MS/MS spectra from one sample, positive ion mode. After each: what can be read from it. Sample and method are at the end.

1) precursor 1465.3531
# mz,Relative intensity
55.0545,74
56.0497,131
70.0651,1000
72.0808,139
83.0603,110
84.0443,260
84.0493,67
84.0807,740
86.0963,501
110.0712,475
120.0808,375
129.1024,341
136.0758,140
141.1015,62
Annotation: Low-mass fragments fit 141.1015 C7H13N2O+, 136.0758 C8H10NO+, 129.1024 C6H13N2O+, 120.0808 C8H10N+, 110.0712 C5H8N3+, 86.0963 C5H12N+, 84.0807 C5H10N+, 84.0443 C4H6NO+, 83.0603 C4H7N2+, 72.0808 C4H10N+, 70.0651 C4H8N+, 56.0497 C3H6N+, 55.0545 C4H7+. No formula scored well. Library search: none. Eluted at 7.2 min.

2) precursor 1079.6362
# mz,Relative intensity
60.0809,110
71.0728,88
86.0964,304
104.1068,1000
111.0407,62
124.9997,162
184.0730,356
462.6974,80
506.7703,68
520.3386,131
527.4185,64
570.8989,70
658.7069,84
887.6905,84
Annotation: Low-mass fragments fit 104.1068 C5H14NO+, 86.0964 C5H12N+, 60.0809 C3H10N+. No formula scored well. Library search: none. Eluted at 7.4 min.

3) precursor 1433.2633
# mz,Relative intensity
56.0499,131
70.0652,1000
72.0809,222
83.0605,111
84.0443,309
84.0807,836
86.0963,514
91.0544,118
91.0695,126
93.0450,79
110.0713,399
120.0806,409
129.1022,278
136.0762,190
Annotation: Low-mass fragments fit 129.1022 C6H13N2O+, 120.0806 C8H10N+, 110.0713 C5H8N3+, 93.0450 C5H5N2+, 91.0544 C7H7+, 86.0963 C5H12N+, 84.0807 C5H10N+, 84.0443 C4H6NO+, 83.0605 C4H7N2+, 72.0809 C4H10N+, 70.0652 C4H8N+, 56.0499 C3H6N+. No formula scored well. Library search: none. Eluted at 7.4 min.

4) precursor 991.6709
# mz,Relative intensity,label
60.0809,64,C3H10N+
71.0728,28,
86.0963,349,C5H12N+
98.9841,20,
104.1068,40,C5H14NO+
124.9996,199,C2H6O4P+
184.0730,1000,C5H15NO4P+
496.3390,209,C24H51NO7P+
Annotation: Tentative composition C48H101N2O14P2+. Eluted at 7.5 min.

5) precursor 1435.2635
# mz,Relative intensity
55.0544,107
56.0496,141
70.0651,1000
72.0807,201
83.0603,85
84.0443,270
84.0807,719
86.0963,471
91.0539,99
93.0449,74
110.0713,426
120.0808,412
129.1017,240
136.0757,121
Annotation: Low-mass fragments fit 136.0757 C8H10NO+, 129.1017 C6H13N2O+, 120.0808 C8H10N+, 110.0713 C5H8N3+, 93.0449 C5H5N2+, 91.0539 C7H7+, 86.0963 C5H12N+, 84.0807 C5H10N+, 84.0443 C4H6NO+, 83.0603 C4H7N2+, 72.0807 C4H10N+, 70.0651 C4H8N+, 56.0496 C3H6N+, 55.0544 C4H7+. No formula scored well. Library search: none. Eluted at 7.5 min.

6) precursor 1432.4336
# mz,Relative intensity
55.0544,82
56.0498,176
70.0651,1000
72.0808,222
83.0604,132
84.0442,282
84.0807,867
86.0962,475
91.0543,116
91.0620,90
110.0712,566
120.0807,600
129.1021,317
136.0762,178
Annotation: Low-mass fragments fit 129.1021 C6H13N2O+, 120.0807 C8H10N+, 110.0712 C5H8N3+, 91.0543 C7H7+, 86.0962 C5H12N+, 84.0807 C5H10N+, 84.0442 C4H6NO+, 83.0604 C4H7N2+, 72.0808 C4H10N+, 70.0651 C4H8N+, 56.0498 C3H6N+, 55.0544 C4H7+. No formula scored well. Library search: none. Eluted at 7.5 min.

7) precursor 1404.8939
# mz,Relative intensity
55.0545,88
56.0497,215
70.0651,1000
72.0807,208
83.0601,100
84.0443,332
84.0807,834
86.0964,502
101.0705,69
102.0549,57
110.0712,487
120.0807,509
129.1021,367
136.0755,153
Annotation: Low-mass fragments fit 136.0755 C8H10NO+, 129.1021 C6H13N2O+, 120.0807 C8H10N+, 110.0712 C5H8N3+, 102.0549 C4H8NO2+, 101.0705 C4H9N2O+, 86.0964 C5H12N+, 84.0807 C5H10N+, 84.0443 C4H6NO+, 83.0601 C4H7N2+, 72.0807 C4H10N+, 70.0651 C4H8N+, 56.0497 C3H6N+, 55.0545 C4H7+. No formula scored well. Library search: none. Eluted at 7.5 min.

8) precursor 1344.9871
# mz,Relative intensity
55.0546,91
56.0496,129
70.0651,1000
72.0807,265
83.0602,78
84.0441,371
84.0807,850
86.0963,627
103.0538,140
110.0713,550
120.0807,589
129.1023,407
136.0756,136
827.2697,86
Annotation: Low-mass fragments fit 136.0756 C8H10NO+, 129.1023 C6H13N2O+, 120.0807 C8H10N+, 110.0713 C5H8N3+, 103.0538 C8H7+, 86.0963 C5H12N+, 84.0807 C5H10N+, 84.0441 C4H6NO+, 83.0602 C4H7N2+, 72.0807 C4H10N+, 70.0651 C4H8N+, 56.0496 C3H6N+, 55.0546 C4H7+. No formula scored well. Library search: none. Eluted at 7.5 min.

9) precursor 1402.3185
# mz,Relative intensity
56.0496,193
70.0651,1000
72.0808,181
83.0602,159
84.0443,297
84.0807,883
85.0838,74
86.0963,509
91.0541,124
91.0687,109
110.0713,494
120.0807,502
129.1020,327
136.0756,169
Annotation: Low-mass fragments fit 136.0756 C8H10NO+, 129.1020 C6H13N2O+, 120.0807 C8H10N+, 110.0713 C5H8N3+, 91.0541 C7H7+, 86.0963 C5H12N+, 84.0807 C5H10N+, 84.0443 C4H6NO+, 83.0602 C4H7N2+, 72.0808 C4H10N+, 70.0651 C4H8N+, 56.0496 C3H6N+. No formula scored well. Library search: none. Eluted at 7.6 min.

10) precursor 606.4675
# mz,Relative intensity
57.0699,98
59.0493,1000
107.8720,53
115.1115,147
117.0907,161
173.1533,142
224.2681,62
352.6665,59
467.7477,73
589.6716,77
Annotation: Low-mass fragments fit 173.1533 C10H21O2+, 117.0907 C6H13O2+, 115.1115 C7H15O+, 59.0493 C3H7O+, 57.0699 C4H9+. No formula scored well. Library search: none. Eluted at 9.9 min.

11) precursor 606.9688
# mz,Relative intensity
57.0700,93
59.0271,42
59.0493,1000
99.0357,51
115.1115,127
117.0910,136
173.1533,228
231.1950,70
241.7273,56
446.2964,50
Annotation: Low-mass fragments fit 173.1533 C10H21O2+, 117.0910 C6H13O2+, 115.1115 C7H15O+, 59.0493 C3H7O+, 57.0700 C4H9+. No formula scored well. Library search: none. Eluted at 9.9 min.

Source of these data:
Source: Mus musculus
Acquired on: Q Exactive
This injection: material: blood serum; extract: 70% methanol; genotype: Baat knockout
Data set: BAAT knockout mouse metabolome
Accession: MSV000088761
